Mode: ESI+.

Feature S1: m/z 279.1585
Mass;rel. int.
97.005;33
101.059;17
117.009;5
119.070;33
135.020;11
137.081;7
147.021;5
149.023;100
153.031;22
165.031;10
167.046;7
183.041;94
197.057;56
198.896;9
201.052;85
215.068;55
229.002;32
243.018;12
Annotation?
Ion formula probably C16H23O4+. This scan alone may not settle the call. Much of the strong signal is not assigned to this ion. It comes off at 136 s.

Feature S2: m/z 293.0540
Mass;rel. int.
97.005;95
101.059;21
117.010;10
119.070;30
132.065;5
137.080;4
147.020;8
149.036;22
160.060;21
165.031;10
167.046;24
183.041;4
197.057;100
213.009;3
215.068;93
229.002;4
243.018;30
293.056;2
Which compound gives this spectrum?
Reads as inorganic or metal-containing ion. This scan alone may not settle the call. Confidence 0.78. It comes off at 142 s.

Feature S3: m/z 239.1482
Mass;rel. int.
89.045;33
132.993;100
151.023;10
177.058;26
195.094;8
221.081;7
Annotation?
The ion is C10H23O6+. This scan alone may not settle the call. Much of the strong signal is not assigned to this ion. It comes off at 147 s.

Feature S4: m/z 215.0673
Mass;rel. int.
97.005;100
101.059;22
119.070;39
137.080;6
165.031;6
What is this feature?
Ion formula probably C6H16O6P+. Class: Organic phosphonic acids and derivatives. Confidence 0.68. It comes off at 151 s.
Peak assignments: 97.005 CH6O3P+ (loss of C5H10O3); 101.059 C5H9O2+ (loss of CH7O4P); 119.070 C5H11O3+ (loss of CH5O3P); 165.031 C5H10O4P+ (loss of CH6O2)

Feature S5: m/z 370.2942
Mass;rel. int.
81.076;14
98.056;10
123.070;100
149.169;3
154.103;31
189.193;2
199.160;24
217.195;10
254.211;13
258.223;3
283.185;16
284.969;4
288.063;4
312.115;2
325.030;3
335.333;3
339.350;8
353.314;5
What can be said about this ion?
Ion formula probably C21H40NO4+. This scan alone may not settle the call. Much of the strong signal is not assigned to this ion. It comes off at 155 s.

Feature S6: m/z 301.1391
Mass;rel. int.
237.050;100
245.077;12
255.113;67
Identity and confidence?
Ion formula probably C16H22NaO4+. It comes off at 162 s.

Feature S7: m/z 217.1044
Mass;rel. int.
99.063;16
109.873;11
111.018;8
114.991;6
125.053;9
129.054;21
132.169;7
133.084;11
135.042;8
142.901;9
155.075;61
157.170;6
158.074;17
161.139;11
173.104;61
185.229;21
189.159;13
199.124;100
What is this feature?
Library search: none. Formula: undetermined. It comes off at 168 s.

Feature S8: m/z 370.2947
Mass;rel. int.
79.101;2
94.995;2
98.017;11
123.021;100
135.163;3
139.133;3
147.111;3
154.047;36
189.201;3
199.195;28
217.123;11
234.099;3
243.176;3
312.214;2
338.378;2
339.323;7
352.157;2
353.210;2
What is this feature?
Ion formula probably C21H40NO4+. This scan alone may not settle the call. Much of the strong signal is not assigned to this ion. It comes off at 170 s.

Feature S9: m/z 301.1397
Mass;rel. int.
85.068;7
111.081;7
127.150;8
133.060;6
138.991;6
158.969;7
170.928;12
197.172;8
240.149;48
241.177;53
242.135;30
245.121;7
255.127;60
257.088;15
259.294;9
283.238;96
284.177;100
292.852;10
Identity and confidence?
The ion is C16H22NaO4+. Another ion of the same compound would help confirm this. Much of the strong signal is not assigned to this ion. It comes off at 173 s.

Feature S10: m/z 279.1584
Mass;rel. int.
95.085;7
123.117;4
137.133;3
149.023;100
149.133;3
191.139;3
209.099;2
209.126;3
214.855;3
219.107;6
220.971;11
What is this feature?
Tentatively Dibutyl phthalate, CCCCOC(=O)c1ccccc1C(=O)OCCCC or a related isomer (C16H22O4, [M+H]+). Class: Benzene and substituted derivatives. Confidence 0.50. It comes off at 182 s.
Peak assignments: 95.085 C7H11+ (loss of C9H12O4); 149.023 C8H5O3+ (loss of C8H18O)
Structure candidates for C16H22O4 [M+H]+, most likely first: Dibutyl phthalate, CCCCOC(=O)c1ccccc1C(=O)OCCCC 0.50; Diisobutyl phthalate, CC(C)COC(=O)c1ccccc1C(=O)OCC(C)C 0.07; MEHP, CCCCC(CC)COC(=O)c1ccccc1C(=O)O 0.05; none of these 0.38

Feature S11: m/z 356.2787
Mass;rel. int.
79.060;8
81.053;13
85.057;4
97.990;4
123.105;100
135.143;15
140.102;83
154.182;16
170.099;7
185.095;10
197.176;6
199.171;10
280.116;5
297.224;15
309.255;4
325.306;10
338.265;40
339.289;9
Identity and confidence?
Ion formula probably C20H38NO4+. It comes off at 187 s.

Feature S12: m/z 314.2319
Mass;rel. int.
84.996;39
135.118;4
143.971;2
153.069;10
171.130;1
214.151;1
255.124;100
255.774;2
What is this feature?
Ion formula probably C17H32NO4+. This scan alone may not settle the call. Much of the strong signal is not assigned to this ion. It comes off at 191 s.

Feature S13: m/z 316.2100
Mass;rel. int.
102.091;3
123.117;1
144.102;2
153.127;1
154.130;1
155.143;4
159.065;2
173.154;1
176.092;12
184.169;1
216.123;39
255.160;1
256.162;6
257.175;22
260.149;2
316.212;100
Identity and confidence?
Ion C16H30NO5+, likely [M+H]+ of C16H29NO5; structure open. Confidence 0.77. It comes off at 191 s.
Peak assignments: 102.091 C5H12NO+; 144.102 C7H14NO2+ (loss of C9H16O3); 155.143 C10H19O+ (loss of C6H11NO4); 159.065 C7H11O4+ (loss of C9H19NO); 176.092 C7H14NO4+ (loss of C9H16O); 216.123 C10H18NO4+ (loss of C6H12O); 257.175 C14H25O4+ (loss of C2H5NO); 260.149 C12H22NO5+ (loss of C4H8); 316.212 precursor
Structure candidates for C16H29NO5 [M+H]+, most likely first: COC(=O)CCC(=O)OCCN1C(C)(C)CC(O)CC1(C)C 0.37; C=C(CC(=O)OC)OOCCN1C(C)(C)CC(O)CC1(C)C 0.17; none of these 0.46

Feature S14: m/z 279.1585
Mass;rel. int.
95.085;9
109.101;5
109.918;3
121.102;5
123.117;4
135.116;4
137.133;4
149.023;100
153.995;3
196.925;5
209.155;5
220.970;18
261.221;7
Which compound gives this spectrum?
Ion C16H23O4+, likely [M+H]+ of C16H22O4; structure open. Class: Benzene and substituted derivatives. Confidence 0.93. It comes off at 192 s.
Peak assignments: 95.085 C7H11+ (loss of C9H12O4); 109.101 C8H13+ (loss of C8H10O4); 121.102 C9H13+ (loss of C7H10O4); 135.116 C10H15+ (loss of C6H8O4); 149.023 C8H5O3+ (loss of C8H18O)
Structure candidates for C16H22O4 [M+H]+, most likely first: Dibutyl phthalate, CCCCOC(=O)c1ccccc1C(=O)OCCCC 0.30; Diisobutyl phthalate, CC(C)COC(=O)c1ccccc1C(=O)OCC(C)C 0.11; MEHP, CCCCC(CC)COC(=O)c1ccccc1C(=O)O 0.08; Octyl hydrogen phthalate, CCCCCCCCOC(=O)c1ccccc1C(=O)O 0.05; none of these 0.46

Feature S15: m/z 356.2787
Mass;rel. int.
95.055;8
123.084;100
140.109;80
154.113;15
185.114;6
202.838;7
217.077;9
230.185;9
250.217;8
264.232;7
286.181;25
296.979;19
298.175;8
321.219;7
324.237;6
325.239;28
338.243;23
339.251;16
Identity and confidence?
Ion formula probably C20H38NO4+. Much of the strong signal is not assigned to this ion. It comes off at 197 s.

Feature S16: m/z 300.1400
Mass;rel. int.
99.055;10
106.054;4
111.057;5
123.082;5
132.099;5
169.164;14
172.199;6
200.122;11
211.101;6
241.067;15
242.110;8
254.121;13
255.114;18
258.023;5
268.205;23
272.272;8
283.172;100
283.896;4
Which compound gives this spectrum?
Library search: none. Formula: undetermined. Mass differences fit C3H9N to 241.067. Fragments with one fitting formula: 99.055 C4H7N2O+. It comes off at 199 s.

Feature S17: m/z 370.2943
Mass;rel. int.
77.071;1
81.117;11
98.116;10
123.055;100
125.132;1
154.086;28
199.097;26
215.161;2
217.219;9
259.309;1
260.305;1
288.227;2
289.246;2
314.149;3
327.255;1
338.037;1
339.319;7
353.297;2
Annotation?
Ion formula probably C21H40NO4+. This scan alone may not settle the call. It comes off at 201 s.

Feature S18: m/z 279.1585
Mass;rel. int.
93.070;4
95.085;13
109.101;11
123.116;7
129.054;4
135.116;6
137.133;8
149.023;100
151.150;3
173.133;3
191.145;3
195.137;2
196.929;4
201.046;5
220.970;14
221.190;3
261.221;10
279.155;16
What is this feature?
Ion C16H23O4+, likely [M+H]+ of C16H22O4; structure open. Class: Benzene and substituted derivatives. Confidence 0.94. It comes off at 203 s.
Peak assignments: 95.085 C7H11+ (loss of C9H12O4); 109.101 C8H13+ (loss of C8H10O4); 123.116 C9H15+ (loss of C7H8O4); 135.116 C10H15+ (loss of C6H8O4); 137.133 C10H17+ (loss of C6H6O4); 149.023 C8H5O3+ (loss of C8H18O); 279.155 precursor
Structure candidates for C16H22O4 [M+H]+, most likely first: Dibutyl phthalate, CCCCOC(=O)c1ccccc1C(=O)OCCCC 0.30; Diisobutyl phthalate, CC(C)COC(=O)c1ccccc1C(=O)OCC(C)C 0.07; MEHP, CCCCC(CC)COC(=O)c1ccccc1C(=O)O 0.05; none of these 0.58

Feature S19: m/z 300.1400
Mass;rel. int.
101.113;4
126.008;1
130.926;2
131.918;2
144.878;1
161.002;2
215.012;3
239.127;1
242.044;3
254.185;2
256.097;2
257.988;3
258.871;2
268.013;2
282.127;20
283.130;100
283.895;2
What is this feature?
Ion formula probably C10H18N7O4+. Much of the strong signal is not assigned to this ion. It comes off at 210 s.

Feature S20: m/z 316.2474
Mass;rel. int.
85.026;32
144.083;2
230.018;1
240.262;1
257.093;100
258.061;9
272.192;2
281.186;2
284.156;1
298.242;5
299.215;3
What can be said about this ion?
Ion formula probably C17H34NO4+. Much of the strong signal is not assigned to this ion. It comes off at 213 s.

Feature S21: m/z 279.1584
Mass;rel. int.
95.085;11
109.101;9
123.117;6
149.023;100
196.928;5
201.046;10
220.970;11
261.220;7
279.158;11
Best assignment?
Ion C16H23O4+, likely [M+H]+ of C16H22O4; structure open. Class: Benzene and substituted derivatives. Confidence 0.93. It comes off at 214 s.
Peak assignments: 95.085 C7H11+ (loss of C9H12O4); 109.101 C8H13+ (loss of C8H10O4); 123.117 C9H15+ (loss of C7H8O4); 149.023 C8H5O3+ (loss of C8H18O); 279.158 precursor
Structure candidates for C16H22O4 [M+H]+, most likely first: Dibutyl phthalate, CCCCOC(=O)c1ccccc1C(=O)OCCCC 0.30; Diisobutyl phthalate, CC(C)COC(=O)c1ccccc1C(=O)OCC(C)C 0.11; MEHP, CCCCC(CC)COC(=O)c1ccccc1C(=O)O 0.08; Octyl hydrogen phthalate, CCCCCCCCOC(=O)c1ccccc1C(=O)O 0.05; none of these 0.46

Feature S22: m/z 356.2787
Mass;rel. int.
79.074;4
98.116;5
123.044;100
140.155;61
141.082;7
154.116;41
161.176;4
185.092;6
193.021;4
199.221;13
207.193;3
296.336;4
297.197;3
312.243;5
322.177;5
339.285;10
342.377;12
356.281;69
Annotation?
Ion formula probably C20H38NO4+. Confidence 0.61. It comes off at 219 s.
Peak assignments: 123.044 C7H7O2+; 356.281 precursor

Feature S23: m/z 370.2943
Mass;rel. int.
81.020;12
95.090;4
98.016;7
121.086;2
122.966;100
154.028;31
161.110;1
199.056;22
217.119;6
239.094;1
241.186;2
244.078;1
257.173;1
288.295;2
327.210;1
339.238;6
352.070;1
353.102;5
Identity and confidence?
Ion formula probably C21H40NO4+. This scan alone may not settle the call. It comes off at 224 s.

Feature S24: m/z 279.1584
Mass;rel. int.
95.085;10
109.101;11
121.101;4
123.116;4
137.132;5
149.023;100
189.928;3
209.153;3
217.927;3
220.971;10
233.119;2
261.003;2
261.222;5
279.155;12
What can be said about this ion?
Tentatively Dibutyl phthalate, CCCCOC(=O)c1ccccc1C(=O)OCCCC or a related isomer (C16H22O4, [M+H]+). Class: Benzene and substituted derivatives. Confidence 0.50. It comes off at 226 s.
Peak assignments: 95.085 C7H11+ (loss of C9H12O4); 109.101 C8H13+ (loss of C8H10O4); 123.116 C9H15+ (loss of C7H8O4); 137.132 C10H17+ (loss of C6H6O4); 149.023 C8H5O3+ (loss of C8H18O)
Structure candidates for C16H22O4 [M+H]+, most likely first: Dibutyl phthalate, CCCCOC(=O)c1ccccc1C(=O)OCCCC 0.50; Diisobutyl phthalate, CC(C)COC(=O)c1ccccc1C(=O)OCC(C)C 0.07; MEHP, CCCCC(CC)COC(=O)c1ccccc1C(=O)O 0.05; none of these 0.38

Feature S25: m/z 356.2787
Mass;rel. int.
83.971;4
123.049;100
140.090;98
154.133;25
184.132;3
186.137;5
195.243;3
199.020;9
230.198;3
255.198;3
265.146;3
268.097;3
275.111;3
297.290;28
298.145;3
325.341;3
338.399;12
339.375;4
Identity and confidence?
Ion formula probably C20H38NO4+. This scan alone may not settle the call. Much of the strong signal is not assigned to this ion. It comes off at 232 s.

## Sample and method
Sample origin: Homo sapiens
Mass spectrometer: LTQ Velos ETD
Study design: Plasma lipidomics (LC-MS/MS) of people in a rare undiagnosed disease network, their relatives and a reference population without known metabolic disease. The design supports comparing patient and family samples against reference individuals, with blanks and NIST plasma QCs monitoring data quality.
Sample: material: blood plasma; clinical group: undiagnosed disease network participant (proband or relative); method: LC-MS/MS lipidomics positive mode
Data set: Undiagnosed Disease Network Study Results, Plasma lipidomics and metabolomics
